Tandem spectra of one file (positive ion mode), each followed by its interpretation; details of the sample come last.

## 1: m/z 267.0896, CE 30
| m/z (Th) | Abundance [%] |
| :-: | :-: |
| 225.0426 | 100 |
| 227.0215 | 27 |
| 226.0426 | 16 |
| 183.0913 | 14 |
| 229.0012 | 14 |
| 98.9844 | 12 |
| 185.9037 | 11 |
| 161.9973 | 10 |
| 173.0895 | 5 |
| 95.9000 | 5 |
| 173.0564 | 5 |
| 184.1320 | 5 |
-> Reads as siloxane background ion. It comes off at 3.6 min.

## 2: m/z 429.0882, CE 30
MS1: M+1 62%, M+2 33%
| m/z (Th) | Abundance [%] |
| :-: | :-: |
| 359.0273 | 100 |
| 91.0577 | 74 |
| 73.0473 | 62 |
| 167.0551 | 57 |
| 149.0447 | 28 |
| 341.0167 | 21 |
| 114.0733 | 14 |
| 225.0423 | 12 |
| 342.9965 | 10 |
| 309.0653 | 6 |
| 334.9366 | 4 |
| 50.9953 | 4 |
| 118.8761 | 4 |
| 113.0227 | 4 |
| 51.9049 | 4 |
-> Reads as siloxane background ion. It comes off at 3.6 min.

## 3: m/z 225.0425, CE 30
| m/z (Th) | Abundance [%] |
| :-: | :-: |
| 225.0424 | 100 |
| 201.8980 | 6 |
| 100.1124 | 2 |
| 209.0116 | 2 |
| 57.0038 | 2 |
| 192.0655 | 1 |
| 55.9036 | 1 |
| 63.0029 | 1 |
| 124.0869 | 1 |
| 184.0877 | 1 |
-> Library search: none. No confident formula. The spectrum may be mixed. It comes off at 3.6 min.

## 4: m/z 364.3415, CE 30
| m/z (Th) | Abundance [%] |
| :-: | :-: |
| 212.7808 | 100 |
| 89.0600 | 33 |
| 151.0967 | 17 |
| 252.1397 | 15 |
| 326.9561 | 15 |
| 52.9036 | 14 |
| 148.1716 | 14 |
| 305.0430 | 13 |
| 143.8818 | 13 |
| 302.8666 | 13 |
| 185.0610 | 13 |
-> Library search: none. No confident formula. Low-mass fragments fit 151.0967 C6H15O4+, 89.0600 C4H9O2+. Commonly read as 89.0600 (polyethylene glycol unit), though other structures fit. It comes off at 3.6 min.

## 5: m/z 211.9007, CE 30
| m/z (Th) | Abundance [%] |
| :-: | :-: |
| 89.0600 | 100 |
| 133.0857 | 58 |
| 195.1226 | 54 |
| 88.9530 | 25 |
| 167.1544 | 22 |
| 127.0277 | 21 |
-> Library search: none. No confident formula. The spectrum may be mixed. It comes off at 3.6 min.

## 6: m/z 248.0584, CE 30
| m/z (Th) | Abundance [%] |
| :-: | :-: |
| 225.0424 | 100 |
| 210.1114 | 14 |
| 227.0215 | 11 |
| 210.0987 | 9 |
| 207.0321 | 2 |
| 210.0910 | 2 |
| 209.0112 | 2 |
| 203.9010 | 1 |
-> Reads as siloxane background ion. It comes off at 3.6 min.

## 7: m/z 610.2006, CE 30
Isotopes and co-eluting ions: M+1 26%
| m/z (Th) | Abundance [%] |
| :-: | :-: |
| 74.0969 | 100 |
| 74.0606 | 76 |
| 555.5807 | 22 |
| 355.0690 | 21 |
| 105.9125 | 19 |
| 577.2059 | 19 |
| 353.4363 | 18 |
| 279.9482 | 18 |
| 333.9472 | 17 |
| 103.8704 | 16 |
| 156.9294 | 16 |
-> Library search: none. No confident formula. Low-mass fragments fit 74.0969 C4H12N+, 74.0606 C3H8NO+. It comes off at 3.6 min.

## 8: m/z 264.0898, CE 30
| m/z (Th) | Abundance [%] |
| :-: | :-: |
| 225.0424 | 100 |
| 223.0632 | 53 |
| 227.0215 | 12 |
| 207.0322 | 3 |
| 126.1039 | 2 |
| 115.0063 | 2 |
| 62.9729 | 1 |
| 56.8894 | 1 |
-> Reads as siloxane background ion. It comes off at 3.6 min.

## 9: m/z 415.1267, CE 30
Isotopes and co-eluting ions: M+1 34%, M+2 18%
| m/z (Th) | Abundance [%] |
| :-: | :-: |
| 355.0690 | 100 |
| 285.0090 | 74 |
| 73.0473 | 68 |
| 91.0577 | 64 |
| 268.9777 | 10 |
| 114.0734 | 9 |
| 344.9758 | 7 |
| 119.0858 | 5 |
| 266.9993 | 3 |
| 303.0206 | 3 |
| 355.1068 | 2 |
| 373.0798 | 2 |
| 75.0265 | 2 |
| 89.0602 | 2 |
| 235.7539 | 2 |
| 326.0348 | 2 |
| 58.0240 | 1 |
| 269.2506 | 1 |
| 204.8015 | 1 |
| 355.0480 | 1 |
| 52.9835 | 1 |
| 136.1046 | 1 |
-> Reads as siloxane background ion. It comes off at 3.6 min.

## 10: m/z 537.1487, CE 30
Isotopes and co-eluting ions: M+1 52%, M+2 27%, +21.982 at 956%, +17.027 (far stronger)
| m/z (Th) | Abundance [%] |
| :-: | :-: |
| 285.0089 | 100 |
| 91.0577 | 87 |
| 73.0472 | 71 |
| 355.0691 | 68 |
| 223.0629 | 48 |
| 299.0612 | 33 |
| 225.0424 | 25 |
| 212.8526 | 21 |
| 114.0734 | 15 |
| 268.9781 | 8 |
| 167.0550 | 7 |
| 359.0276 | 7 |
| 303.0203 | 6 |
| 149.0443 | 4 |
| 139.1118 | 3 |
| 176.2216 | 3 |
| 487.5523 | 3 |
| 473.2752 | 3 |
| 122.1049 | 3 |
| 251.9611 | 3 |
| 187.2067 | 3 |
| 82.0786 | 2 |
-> Reads as siloxane background ion. It comes off at 3.6 min.

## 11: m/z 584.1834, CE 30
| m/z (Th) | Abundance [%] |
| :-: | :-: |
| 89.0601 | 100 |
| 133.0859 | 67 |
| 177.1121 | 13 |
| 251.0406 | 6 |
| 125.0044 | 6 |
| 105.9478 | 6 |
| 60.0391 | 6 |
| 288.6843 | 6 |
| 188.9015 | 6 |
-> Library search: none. No confident formula. Low-mass fragments fit 133.0859 C6H13O3+, 89.0601 C4H9O2+. Commonly read as 133.0859 (polyethylene glycol unit), 89.0601 (polyethylene glycol unit), though other structures fit. The spectrum may be mixed. It comes off at 3.7 min.

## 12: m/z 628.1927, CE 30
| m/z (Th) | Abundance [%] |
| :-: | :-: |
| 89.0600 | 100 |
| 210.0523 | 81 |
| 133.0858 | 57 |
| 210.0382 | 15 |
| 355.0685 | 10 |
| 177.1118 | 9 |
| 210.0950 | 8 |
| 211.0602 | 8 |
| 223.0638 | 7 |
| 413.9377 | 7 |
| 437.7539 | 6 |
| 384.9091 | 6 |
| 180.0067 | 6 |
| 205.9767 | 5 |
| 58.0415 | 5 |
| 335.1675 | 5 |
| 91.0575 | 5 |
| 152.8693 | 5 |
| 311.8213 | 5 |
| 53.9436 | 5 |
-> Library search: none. No confident formula. Low-mass fragments fit 133.0858 C6H13O3+, 89.0600 C4H9O2+. Commonly read as 133.0858 (polyethylene glycol unit), 89.0600 (polyethylene glycol unit), though other structures fit. The spectrum may be mixed. It comes off at 3.7 min.

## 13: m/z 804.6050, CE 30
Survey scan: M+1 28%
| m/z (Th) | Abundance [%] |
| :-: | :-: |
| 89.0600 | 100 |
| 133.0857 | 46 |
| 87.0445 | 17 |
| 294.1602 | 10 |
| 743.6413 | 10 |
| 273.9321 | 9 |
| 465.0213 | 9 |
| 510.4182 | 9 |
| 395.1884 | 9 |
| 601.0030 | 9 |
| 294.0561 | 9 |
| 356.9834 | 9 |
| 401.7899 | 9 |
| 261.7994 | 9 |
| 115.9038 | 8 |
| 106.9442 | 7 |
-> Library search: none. No confident formula. Low-mass fragments fit 133.0857 C6H13O3+, 89.0600 C4H9O2+, 87.0445 C4H7O2+. Commonly read as 133.0857 (polyethylene glycol unit), 89.0600 (polyethylene glycol unit), though other structures fit. It comes off at 3.7 min.

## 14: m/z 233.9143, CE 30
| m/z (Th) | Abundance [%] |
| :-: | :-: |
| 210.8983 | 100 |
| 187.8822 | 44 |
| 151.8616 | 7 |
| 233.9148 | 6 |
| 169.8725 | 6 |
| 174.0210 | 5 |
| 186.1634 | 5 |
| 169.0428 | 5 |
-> Reads as inorganic or metal-containing ion. It comes off at 3.7 min.

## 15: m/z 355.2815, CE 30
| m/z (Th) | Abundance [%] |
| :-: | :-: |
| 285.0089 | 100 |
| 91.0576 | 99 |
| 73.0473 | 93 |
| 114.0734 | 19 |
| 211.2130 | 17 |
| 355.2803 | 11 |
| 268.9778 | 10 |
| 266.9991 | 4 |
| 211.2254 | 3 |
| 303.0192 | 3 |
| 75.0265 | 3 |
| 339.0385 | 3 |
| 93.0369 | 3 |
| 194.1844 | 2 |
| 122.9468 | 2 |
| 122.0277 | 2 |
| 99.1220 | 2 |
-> Reads as siloxane background ion. The spectrum may be mixed. It comes off at 3.8 min.

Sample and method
Mass spectrometer: Thermo Q Exactive HF-X Orbitrap
Sample metadata: run type: pooled QC; method: reversed phase C30, polarity switching; sec fraction: QC Pool; sample source: Plasma VLDL Fraction; material: Blood (plasma); chromatography: Reversed phase; Thermo Accucore C30 (150 x 2.1 mm, 2.6 µm)
Title: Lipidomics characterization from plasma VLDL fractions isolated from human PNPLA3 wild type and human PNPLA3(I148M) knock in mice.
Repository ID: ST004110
